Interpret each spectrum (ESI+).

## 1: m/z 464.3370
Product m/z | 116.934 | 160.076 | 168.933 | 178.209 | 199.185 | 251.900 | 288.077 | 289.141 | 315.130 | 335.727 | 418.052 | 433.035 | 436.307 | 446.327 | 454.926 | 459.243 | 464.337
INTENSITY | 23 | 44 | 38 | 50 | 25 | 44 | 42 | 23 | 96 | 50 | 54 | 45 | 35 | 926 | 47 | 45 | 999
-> Tentative composition C27H46NO5+. Confidence 0.68. Energy setting: 20.
Chance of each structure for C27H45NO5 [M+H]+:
CC1CCC2N(C1)CC1C(C(O)CC3(O)C1CC1C3CC(O)C3CC(O)CCC31C)C2(C)O, p=0.46
something else, p=0.54

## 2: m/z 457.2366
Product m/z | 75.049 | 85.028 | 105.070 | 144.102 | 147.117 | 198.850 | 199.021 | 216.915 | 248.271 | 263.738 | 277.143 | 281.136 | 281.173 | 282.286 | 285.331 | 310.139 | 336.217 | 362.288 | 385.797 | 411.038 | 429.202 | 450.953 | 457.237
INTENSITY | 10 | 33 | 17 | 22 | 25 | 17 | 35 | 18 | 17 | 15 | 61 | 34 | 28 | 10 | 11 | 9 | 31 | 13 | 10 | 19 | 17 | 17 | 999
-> By mass alone: 147.117 C11H15+, 105.070 C8H9+, 85.028 C4H5O2+. Energy setting: 20.

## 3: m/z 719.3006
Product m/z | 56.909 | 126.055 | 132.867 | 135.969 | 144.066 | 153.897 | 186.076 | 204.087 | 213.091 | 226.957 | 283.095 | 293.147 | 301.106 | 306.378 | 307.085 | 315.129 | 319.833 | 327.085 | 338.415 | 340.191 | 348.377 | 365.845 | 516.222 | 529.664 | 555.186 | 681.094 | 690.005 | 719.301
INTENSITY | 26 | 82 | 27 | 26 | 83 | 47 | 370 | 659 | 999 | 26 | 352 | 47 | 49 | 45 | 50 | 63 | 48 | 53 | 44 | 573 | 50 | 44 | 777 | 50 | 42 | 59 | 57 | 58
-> Mass differences fit C8H13NO5 to 516.222. By mass alone: 144.066 C6H10NO3+, 126.055 C6H8NO2+. Energy setting: 20.

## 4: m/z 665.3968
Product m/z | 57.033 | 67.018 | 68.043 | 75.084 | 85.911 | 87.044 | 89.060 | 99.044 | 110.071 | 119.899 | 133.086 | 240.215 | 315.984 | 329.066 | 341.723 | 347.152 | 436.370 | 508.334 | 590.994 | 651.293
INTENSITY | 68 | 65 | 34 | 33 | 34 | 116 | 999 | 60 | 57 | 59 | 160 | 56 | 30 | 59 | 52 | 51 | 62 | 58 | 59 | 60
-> By mass alone: 133.086 C6H13O3+, 110.071 C5H8N3+, 99.044 C5H7O2+, 89.060 C4H9O2+, 87.044 C4H7O2+, 67.018 C4H3O+, 57.033 C3H5O+. Energy setting: 50.

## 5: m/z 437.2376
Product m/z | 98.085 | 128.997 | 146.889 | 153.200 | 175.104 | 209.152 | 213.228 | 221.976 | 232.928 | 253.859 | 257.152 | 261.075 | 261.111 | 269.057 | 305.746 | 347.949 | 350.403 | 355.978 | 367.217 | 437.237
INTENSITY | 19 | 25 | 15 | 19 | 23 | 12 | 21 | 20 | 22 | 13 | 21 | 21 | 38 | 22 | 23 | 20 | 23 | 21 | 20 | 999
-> Composition C18H38NaO10+; not identified further. Another ion of the same compound would help confirm this. Energy setting: 30.

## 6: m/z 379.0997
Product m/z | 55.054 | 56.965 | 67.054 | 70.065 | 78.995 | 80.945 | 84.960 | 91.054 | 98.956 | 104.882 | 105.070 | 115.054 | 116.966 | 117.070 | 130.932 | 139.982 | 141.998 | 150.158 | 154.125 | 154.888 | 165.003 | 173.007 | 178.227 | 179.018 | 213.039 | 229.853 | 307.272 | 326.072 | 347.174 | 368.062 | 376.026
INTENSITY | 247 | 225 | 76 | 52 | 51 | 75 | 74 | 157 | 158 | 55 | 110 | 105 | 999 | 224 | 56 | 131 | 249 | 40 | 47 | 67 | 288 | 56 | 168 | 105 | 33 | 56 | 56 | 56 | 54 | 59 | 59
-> Composition C16H20NaO9+; not identified further. A better scan would help confirm this. Much of the strong signal is not assigned to this ion. Energy setting: 80.

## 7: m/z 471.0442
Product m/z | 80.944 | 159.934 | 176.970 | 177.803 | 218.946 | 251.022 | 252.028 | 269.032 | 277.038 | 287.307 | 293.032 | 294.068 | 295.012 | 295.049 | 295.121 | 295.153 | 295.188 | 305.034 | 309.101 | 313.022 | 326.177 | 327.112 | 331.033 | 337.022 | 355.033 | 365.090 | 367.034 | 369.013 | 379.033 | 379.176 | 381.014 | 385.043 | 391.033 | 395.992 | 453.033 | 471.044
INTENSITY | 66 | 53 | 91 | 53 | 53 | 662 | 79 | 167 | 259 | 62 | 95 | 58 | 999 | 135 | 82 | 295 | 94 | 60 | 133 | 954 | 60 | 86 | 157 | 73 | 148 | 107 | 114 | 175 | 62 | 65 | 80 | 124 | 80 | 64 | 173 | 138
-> Mass differences fit H2O to 453.033, C3H2O3 to 385.043, C6H8O6 to 295.012. Energy setting: 20.

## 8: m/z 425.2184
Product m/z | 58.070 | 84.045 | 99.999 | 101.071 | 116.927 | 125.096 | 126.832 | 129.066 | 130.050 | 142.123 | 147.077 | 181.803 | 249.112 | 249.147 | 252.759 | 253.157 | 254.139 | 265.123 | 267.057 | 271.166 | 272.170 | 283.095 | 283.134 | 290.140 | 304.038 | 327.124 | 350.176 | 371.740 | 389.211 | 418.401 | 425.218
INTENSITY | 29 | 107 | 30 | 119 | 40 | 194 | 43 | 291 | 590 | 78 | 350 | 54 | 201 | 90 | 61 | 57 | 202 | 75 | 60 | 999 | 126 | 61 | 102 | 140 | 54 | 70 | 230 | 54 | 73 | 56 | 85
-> Formula candidates: C23H29N4O4+ (score 0.22, explains 78%). By mass alone: 147.077 C5H11N2O3+, 142.123 C8H16NO+, 130.050 C5H8NO3+, 129.066 C5H9N2O2+, 125.096 C8H13O+, 101.071 C4H9N2O+, 84.045 C4H6NO+. Energy setting: 20.

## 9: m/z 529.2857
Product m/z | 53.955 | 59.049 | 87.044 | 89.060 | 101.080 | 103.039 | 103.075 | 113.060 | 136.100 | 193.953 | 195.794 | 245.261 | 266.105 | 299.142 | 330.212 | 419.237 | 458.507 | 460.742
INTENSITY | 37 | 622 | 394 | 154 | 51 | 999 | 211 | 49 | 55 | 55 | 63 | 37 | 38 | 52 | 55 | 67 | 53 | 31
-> Assigned ions: 103.039 C4H7O3+, 87.044 C4H7O2+, 59.049 C3H7O+. Ion C23H45O13+, likely [M+H]+ of C23H44O13; structure open. Class: Carboxylic acids and derivatives. Confidence 0.90. Energy setting: 50.
Chance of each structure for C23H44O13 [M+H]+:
COC(=O)CCOCCOCCOCCOCCOCCOCCOCCOCCOCC(=O)OC, p=0.14
COC(=O)CCOCCOCCOCCOCCOCCOCCOCCOCCOCCC(=O)O, p=0.04
something else, p=0.82

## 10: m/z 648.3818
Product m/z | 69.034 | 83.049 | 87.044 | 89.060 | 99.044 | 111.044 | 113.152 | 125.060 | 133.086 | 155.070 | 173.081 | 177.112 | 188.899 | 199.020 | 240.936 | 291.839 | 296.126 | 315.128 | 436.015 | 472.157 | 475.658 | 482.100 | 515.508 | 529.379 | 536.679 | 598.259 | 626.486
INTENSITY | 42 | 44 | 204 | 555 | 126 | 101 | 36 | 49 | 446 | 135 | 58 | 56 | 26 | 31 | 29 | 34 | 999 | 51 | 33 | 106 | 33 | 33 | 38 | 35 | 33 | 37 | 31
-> Tentative composition C28H58NO15+. The call may need more than this one scan. Confidence 0.69. Energy setting: 30.

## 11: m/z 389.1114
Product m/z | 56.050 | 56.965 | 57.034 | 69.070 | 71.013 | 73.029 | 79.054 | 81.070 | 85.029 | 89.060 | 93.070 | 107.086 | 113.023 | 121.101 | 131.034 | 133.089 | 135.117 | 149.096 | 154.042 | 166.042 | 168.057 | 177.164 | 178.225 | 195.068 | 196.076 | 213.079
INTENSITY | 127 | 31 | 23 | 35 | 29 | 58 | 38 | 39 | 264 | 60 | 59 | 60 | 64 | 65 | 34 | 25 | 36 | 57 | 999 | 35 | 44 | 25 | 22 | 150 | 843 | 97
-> Formula candidates: C16H22ClN2O7+ (score 0.22, explains 100%). By mass alone: 121.101 C9H13+, 113.023 C5H5O3+, 107.086 C8H11+, 93.070 C7H9+, 89.060 C4H9O2+, 85.029 C4H5O2+, 73.029 C3H5O2+, 56.050 C3H6N+. Energy setting: 50.

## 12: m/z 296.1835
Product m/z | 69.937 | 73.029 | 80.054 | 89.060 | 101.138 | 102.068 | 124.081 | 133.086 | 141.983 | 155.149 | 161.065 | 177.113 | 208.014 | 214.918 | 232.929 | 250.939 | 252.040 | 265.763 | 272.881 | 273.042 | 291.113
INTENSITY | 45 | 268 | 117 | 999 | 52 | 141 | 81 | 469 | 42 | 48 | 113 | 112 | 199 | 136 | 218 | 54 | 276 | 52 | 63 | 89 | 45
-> By mass alone: 133.086 C6H13O3+, 89.060 C4H9O2+, 73.029 C3H5O2+. Energy setting: 20.

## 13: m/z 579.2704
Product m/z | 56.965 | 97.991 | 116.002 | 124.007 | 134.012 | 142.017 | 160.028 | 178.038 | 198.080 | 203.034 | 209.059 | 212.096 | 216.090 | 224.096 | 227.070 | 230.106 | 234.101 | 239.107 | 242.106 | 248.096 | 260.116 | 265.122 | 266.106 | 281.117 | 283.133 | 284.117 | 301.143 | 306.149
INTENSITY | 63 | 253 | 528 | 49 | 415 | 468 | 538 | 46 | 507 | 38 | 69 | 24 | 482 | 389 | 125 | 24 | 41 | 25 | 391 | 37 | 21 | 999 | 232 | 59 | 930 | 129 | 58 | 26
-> [2M+H]+ of C16H19NO4; best candidate, uncertain: Benzoylecgonine, CN1C2CCC1C(C(=O)O)C(OC(=O)c1ccccc1)C2. Another ion of the same compound would help confirm this. Confidence 0.53. Energy setting: 50.

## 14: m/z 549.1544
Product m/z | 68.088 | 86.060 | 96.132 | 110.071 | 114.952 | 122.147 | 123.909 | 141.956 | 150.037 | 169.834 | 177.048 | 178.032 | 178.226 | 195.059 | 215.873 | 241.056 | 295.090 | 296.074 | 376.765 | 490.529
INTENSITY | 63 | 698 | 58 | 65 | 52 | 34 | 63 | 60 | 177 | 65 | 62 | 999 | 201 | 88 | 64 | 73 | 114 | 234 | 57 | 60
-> Formula candidates: C25H29N2O10S+ (score 0.27, explains 52%). By mass alone: 110.071 C5H8N3+, 86.060 C4H8NO+. Energy setting: 60.

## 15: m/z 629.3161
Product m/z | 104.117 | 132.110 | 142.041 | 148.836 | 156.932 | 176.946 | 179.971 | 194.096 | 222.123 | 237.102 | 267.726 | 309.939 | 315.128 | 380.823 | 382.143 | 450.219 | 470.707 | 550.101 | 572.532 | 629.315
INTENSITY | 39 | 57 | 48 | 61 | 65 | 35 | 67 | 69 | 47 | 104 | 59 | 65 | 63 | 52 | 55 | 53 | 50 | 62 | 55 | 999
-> Tentative composition C26H54KO14+. Another ion of the same compound would help confirm this. Energy setting: 20.

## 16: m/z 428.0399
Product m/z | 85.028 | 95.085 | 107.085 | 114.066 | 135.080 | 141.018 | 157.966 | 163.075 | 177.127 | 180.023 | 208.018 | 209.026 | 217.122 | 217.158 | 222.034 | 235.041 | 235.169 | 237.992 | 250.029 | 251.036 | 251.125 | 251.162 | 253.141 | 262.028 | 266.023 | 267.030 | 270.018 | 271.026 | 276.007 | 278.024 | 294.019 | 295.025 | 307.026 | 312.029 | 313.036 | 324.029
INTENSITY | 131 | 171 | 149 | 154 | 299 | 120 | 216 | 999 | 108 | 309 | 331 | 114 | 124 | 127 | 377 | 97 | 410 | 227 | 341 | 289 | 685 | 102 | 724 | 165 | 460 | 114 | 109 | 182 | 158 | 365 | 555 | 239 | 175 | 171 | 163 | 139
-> By mass alone: 135.080 C9H11O+, 114.066 C4H8N3O+. Energy setting: 30.

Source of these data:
Study organism: Homo sapiens
Data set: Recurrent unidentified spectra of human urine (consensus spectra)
